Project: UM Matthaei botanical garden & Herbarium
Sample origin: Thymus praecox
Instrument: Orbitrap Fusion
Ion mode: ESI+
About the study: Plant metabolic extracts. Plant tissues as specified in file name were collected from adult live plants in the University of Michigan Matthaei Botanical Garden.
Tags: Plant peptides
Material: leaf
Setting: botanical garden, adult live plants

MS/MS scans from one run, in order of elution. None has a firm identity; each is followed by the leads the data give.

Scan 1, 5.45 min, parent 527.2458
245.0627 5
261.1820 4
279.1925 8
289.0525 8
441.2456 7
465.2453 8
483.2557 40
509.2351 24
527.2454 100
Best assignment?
Likely formula C24H40O11 ([M+Na]+, ion C24H40NaO11+).
Fragment ions: m/z 527.2454 precursor | m/z 509.2351 C24H38NaO10+ (loss of H2O) | m/z 483.2557 C23H40NaO9+ (loss of CO2) | m/z 465.2453 C23H38NaO8+ (loss of CH2O3) | m/z 441.2456 C21H38NaO8+ (loss of C3H2O3)

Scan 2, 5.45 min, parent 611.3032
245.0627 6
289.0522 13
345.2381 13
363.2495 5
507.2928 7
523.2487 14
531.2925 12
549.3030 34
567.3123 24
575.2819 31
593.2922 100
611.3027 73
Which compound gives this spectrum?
Likely formula C29H48O12 ([M+Na]+, ion C29H48NaO12+).

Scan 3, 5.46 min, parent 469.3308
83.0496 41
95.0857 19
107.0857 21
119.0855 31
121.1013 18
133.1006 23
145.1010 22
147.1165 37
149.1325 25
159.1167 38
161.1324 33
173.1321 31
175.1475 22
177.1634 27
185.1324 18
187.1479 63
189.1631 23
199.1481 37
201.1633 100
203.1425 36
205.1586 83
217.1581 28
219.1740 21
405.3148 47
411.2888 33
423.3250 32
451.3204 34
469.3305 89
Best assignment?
The ion is C30H45O4+. Likely class: Prenol lipids.
Fragment ions: m/z 469.3305 precursor | m/z 451.3204 C30H43O3+ (loss of H2O) | m/z 411.2888 C27H39O3+ (loss of C3H6O) | m/z 405.3148 C29H41O+ (loss of CH2O2 + H2O) | m/z 219.1740 C15H23O+ | m/z 205.1586 C14H21O+ | m/z 199.1481 C15H19+ | m/z 187.1479 C14H19+ | m/z 185.1324 C14H17+ | m/z 177.1634 C13H21+ | m/z 173.1321 C13H17+ | m/z 161.1324 C12H17+ | m/z 159.1167 C12H15+ | m/z 149.1325 C11H17+ | m/z 147.1165 C11H15+ | m/z 145.1010 C11H13+ | m/z 133.1006 C10H13+ | m/z 121.1013 C9H13+ | m/z 119.0855 C9H11+ | m/z 107.0857 C8H11+ | m/z 95.0857 C7H11+ | m/z 83.0496 C5H7O+

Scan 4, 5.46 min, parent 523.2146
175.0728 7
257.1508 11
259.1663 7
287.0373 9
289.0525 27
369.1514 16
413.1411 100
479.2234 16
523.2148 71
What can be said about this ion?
Likely formula C24H36O11 ([M+Na]+, ion C24H36NaO11+).

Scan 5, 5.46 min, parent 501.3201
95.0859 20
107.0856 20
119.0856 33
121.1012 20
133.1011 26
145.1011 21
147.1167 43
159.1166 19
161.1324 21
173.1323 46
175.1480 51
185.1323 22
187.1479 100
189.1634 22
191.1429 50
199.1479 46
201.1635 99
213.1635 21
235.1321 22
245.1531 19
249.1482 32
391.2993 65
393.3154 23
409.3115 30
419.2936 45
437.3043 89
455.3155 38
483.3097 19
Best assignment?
Likely formula C30H44O6 ([M+H]+, ion C30H45O6+). Likely class: Prenol lipids.
Fragment ions: m/z 455.3155 C29H43O4+ (loss of CH2O2) | m/z 409.3115 C28H41O2+ (loss of C2H4O4) | m/z 393.3154 C28H41O+ | m/z 391.2993 C28H39O+ | m/z 249.1482 C15H21O3+ | m/z 213.1635 C16H21+ | m/z 201.1635 C15H21+ | m/z 199.1479 C15H19+ | m/z 191.1429 C13H19O+ | m/z 189.1634 C14H21+ | m/z 187.1479 C14H19+ | m/z 185.1323 C14H17+ | m/z 175.1480 C13H19+ | m/z 173.1323 C13H17+ | m/z 161.1324 C12H17+ | m/z 159.1166 C12H15+ | m/z 147.1167 C11H15+ | m/z 145.1011 C11H13+ | m/z 133.1011 C10H13+ | m/z 121.1012 C9H13+ | m/z 119.0856 C9H11+ | m/z 107.0856 C8H11+ | m/z 95.0859 C7H11+

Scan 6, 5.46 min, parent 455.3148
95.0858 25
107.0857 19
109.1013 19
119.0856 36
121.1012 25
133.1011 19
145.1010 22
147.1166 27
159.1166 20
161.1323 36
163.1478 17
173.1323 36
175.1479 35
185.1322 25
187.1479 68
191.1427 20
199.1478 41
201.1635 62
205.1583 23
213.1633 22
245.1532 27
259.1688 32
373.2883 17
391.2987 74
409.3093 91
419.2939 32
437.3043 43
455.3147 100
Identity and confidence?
The ion is C29H43O4+. Possibly formed in the source.
Fragment ions: m/z 455.3147 precursor | m/z 419.2939 C29H39O2+ (loss of 2 H2O) | m/z 205.1583 C14H21O+ | m/z 201.1635 C15H21+ | m/z 199.1478 C15H19+ | m/z 191.1427 C13H19O+ | m/z 187.1479 C14H19+ | m/z 185.1322 C14H17+ | m/z 175.1479 C13H19+ | m/z 173.1323 C13H17+ | m/z 163.1478 C12H19+ | m/z 161.1323 C12H17+ | m/z 159.1166 C12H15+ | m/z 147.1166 C11H15+ | m/z 145.1010 C11H13+ | m/z 133.1011 C10H13+ | m/z 121.1012 C9H13+ | m/z 119.0856 C9H11+ | m/z 109.1013 C8H13+ | m/z 107.0857 C8H11+ | m/z 95.0858 C7H11+

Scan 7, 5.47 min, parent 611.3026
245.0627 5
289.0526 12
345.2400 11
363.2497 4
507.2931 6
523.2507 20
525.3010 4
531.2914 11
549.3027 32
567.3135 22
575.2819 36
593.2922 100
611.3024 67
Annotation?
Likely formula C29H48O12 ([M+Na]+, ion C29H48NaO12+). Likely class: Prenol lipids.
Fragment ions: m/z 611.3024 precursor | m/z 567.3135 C28H48NaO10+ (loss of CO2) | m/z 549.3027 C28H46NaO9+ (loss of CH2O3) | m/z 523.2507 C25H40NaO10+ (loss of C4H8O2) | m/z 507.2931 C26H44NaO8+ | m/z 345.2400 C20H34NaO3+ | m/z 289.0526 C9H14NaO9+

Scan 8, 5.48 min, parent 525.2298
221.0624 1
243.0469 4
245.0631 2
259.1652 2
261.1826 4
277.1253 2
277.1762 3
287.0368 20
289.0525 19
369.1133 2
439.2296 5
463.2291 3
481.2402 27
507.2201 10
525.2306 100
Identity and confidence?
Likely formula C24H38O11 ([M+Na]+, ion C24H38NaO11+).

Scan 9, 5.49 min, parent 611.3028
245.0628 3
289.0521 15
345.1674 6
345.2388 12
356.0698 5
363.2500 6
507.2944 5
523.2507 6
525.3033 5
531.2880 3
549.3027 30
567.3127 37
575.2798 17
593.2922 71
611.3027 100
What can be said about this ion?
Likely formula C29H48O12 ([M+Na]+, ion C29H48NaO12+).

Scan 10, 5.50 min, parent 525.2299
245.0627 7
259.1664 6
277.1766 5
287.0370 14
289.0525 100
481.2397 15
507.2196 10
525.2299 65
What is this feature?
Likely formula C24H38O11 ([M+Na]+, ion C24H38NaO11+).

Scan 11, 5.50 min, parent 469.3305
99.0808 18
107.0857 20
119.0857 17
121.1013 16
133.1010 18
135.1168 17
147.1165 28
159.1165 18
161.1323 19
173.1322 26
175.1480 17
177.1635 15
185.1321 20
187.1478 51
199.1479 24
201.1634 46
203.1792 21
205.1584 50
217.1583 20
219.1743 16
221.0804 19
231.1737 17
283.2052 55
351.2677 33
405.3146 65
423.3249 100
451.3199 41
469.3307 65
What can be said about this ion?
The ion is C30H45O4+. Likely class: Prenol lipids.
Fragment ions: m/z 469.3307 precursor | m/z 405.3146 C29H41O+ (loss of CH2O2 + H2O) | m/z 283.2052 C20H27O+ | m/z 221.0804 C12H13O4+ | m/z 219.1743 C15H23O+ | m/z 217.1583 C15H21O+ | m/z 205.1584 C14H21O+ | m/z 203.1792 C15H23+ | m/z 201.1634 C15H21+ | m/z 199.1479 C15H19+ | m/z 187.1478 C14H19+ | m/z 185.1321 C14H17+ | m/z 177.1635 C13H21+ | m/z 175.1480 C13H19+ | m/z 173.1322 C13H17+ | m/z 161.1323 C12H17+ | m/z 159.1165 C12H15+ | m/z 147.1165 C11H15+ | m/z 135.1168 C10H15+ | m/z 133.1010 C10H13+ | m/z 121.1013 C9H13+ | m/z 119.0857 C9H11+ | m/z 107.0857 C8H11+ | m/z 99.0808 C6H11O+

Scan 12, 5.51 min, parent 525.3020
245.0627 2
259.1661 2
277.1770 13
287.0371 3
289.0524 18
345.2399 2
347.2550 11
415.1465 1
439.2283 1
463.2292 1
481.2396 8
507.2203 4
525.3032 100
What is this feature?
Likely formula C26H46O9 ([M+Na]+, ion C26H46NaO9+).

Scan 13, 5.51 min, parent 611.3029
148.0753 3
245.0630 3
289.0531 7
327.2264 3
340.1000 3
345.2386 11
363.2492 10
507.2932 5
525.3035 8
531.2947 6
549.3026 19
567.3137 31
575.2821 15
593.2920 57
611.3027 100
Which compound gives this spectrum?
Likely formula C29H48O12 ([M+Na]+, ion C29H48NaO12+). Likely class: Prenol lipids.
Fragment ions: m/z 611.3027 precursor | m/z 567.3137 C28H48NaO10+ (loss of CO2) | m/z 549.3026 C28H46NaO9+ (loss of CH2O3) | m/z 531.2947 C28H44NaO8+ (loss of CH4O4) | m/z 525.3035 C26H46NaO9+ (loss of C3H2O3) | m/z 507.2932 C26H44NaO8+ | m/z 289.0531 C9H14NaO9+ | m/z 245.0630 C8H14NaO7+

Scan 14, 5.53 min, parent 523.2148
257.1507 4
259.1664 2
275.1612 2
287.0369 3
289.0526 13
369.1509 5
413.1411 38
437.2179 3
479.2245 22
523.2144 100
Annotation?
Likely formula C24H36O11 ([M+Na]+, ion C24H36NaO11+).

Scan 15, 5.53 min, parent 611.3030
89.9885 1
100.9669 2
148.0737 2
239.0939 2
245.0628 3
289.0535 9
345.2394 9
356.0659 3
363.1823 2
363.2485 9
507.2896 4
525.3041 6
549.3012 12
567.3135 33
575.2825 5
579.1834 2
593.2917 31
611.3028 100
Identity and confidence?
Likely formula C29H48O12 ([M+Na]+, ion C29H48NaO12+).

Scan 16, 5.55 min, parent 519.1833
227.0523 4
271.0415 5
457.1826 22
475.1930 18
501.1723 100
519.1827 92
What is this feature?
The ion is C24H32NaO11+. A better scan would help confirm this.

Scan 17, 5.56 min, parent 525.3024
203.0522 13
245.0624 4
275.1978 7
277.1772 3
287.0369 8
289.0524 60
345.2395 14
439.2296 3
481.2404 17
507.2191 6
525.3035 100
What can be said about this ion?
Likely formula C26H46O9 ([M+Na]+, ion C26H46NaO9+).

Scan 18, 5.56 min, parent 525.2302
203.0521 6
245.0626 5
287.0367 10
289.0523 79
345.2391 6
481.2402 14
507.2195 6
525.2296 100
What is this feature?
Likely formula C24H38O11 ([M+Na]+, ion C24H38NaO11+).

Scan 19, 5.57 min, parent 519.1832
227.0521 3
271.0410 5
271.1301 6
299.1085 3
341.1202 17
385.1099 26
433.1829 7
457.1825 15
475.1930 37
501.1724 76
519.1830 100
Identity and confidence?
Likely formula C24H32O11 ([M+Na]+, ion C24H32NaO11+). A better scan would help confirm this.
Fragment ions: m/z 519.1830 precursor | m/z 501.1724 C24H30NaO10+ (loss of H2O) | m/z 433.1829 C21H30NaO8+ (loss of C3H2O3) | m/z 341.1202 C14H22NaO8+ | m/z 299.1085 C21H15O2+ | m/z 271.1301 C15H20NaO3+
